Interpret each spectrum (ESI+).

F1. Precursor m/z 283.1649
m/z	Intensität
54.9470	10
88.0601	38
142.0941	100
Tentative composition C14H23N2O4+. A better scan would help confirm this. RT 50.6 min.

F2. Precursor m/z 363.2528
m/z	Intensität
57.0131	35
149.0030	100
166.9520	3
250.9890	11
The ion is C22H35O4+. A better scan would help confirm this. Much of the strong signal is not assigned to this ion. RT 50.6 min.

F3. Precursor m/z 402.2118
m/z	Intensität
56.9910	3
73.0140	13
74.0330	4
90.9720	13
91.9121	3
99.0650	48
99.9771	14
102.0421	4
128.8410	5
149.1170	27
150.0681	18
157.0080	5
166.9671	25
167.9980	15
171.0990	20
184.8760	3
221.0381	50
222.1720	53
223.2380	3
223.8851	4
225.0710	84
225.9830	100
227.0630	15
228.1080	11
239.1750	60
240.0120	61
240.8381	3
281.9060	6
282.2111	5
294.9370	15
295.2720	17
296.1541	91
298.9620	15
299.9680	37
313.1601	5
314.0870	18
Likely siloxane background ion. A better scan would help confirm this. Estimated probability 0.93. RT 50.7 min.

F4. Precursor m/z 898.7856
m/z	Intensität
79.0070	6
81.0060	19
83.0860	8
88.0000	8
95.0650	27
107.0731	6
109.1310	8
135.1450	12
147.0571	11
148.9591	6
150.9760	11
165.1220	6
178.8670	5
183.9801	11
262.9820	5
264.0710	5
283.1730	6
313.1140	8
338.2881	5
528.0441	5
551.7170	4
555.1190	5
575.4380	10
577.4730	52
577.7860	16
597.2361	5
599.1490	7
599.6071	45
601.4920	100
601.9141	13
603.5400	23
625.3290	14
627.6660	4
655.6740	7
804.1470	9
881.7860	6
Tentative composition C57H104NO6+. Much of the strong signal is not assigned to this ion. RT 50.7 min.

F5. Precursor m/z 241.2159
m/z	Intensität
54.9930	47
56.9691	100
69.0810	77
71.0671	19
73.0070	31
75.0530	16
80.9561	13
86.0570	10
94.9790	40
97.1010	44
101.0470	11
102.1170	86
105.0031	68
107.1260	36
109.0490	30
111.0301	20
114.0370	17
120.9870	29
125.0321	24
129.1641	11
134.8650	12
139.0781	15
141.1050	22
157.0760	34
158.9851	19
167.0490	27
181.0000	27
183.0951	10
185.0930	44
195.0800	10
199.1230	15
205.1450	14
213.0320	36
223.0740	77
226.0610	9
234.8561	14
No formula scored well. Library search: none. RT 50.7 min.

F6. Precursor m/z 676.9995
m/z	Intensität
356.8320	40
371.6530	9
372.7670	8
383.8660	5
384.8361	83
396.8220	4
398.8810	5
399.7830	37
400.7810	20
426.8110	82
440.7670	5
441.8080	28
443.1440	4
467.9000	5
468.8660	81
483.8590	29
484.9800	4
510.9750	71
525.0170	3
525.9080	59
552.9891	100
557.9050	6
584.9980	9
Likely inorganic or metal-containing ion. Estimated probability 0.65. RT 50.7 min.

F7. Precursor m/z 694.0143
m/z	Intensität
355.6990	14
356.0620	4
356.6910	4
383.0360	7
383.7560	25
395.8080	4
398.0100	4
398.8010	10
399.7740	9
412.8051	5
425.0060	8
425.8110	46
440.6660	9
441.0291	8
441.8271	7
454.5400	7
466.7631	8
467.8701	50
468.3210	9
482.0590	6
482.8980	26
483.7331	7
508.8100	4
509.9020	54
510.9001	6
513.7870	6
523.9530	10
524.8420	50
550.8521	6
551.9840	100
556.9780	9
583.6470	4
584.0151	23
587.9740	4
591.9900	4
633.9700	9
Likely inorganic or metal-containing ion. Estimated probability 0.65. RT 50.7 min.

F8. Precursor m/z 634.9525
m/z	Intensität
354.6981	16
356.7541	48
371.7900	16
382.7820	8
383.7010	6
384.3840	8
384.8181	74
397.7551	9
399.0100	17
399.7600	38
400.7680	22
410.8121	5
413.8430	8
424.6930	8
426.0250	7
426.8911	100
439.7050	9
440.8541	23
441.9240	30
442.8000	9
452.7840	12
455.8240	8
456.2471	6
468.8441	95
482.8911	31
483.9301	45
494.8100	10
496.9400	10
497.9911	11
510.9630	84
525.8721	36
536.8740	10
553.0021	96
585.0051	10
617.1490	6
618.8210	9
Likely inorganic or metal-containing ion. Estimated probability 0.65. RT 50.7 min.

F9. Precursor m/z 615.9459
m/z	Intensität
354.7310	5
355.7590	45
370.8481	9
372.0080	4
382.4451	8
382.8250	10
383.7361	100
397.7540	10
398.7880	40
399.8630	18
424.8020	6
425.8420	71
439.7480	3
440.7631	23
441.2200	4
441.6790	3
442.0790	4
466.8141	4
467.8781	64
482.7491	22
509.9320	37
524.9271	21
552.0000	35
Likely inorganic or metal-containing ion. Estimated probability 0.65. RT 50.7 min.

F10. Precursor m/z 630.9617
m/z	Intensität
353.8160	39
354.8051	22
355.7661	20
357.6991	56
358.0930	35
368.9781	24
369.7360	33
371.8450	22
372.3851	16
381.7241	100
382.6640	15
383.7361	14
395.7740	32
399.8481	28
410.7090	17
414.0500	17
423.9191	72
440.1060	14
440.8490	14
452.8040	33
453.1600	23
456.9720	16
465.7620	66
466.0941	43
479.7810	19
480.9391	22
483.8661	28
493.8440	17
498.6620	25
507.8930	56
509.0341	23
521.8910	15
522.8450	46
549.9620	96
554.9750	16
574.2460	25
Likely inorganic or metal-containing ion. Estimated probability 0.65. RT 50.7 min.

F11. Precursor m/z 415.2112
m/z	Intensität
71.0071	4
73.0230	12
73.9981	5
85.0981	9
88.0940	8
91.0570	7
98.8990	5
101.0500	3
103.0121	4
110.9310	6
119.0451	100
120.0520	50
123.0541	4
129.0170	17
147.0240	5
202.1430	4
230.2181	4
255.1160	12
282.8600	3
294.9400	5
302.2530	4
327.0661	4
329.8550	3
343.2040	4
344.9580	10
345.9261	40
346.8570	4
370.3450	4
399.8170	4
Tentative composition C24H31O6+. A better scan would help confirm this. Much of the strong signal is not assigned to this ion. RT 50.7 min.

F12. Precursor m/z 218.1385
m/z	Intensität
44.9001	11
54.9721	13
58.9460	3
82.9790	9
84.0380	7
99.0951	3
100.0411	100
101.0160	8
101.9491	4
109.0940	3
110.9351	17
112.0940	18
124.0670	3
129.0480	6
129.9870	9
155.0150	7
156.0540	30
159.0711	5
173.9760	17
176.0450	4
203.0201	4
Tentative composition C10H20NO4+. Much of the strong signal is not assigned to this ion. RT 50.7 min.

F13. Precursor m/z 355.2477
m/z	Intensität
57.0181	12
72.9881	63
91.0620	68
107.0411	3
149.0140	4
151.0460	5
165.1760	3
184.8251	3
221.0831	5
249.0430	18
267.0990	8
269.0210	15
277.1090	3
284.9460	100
Likely siloxane background ion. A better scan would help confirm this. Estimated probability 0.93. RT 50.7 min.

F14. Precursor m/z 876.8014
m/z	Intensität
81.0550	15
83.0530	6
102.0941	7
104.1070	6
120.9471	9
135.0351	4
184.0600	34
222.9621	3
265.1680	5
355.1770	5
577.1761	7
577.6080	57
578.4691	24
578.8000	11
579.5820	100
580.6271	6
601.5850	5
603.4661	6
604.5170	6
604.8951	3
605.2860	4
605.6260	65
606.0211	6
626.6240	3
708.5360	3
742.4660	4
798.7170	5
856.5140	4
Tentative composition C55H106NO6+. RT 50.8 min.

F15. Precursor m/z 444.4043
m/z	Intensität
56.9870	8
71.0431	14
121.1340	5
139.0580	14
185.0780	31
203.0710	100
The ion is C26H54NO4+. A better scan would help confirm this. RT 50.8 min.

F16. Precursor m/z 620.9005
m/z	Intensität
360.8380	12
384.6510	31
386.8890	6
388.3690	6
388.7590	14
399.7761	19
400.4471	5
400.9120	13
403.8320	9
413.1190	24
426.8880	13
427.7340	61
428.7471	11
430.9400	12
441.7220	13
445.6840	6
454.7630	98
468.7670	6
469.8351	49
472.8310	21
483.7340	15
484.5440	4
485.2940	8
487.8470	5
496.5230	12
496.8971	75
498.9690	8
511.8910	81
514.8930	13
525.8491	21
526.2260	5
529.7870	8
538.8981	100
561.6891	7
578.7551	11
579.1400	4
Likely inorganic or metal-containing ion. Estimated probability 0.65. RT 50.8 min.

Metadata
Organism or sample type: Homo sapiens
Mass spectrometer: Orbitrap Eclipse
Sample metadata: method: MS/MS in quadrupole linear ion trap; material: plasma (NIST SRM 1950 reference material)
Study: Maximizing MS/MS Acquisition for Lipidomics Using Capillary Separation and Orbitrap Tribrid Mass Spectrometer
Keywords: lipidomics, nanoLC, tribrid instrument
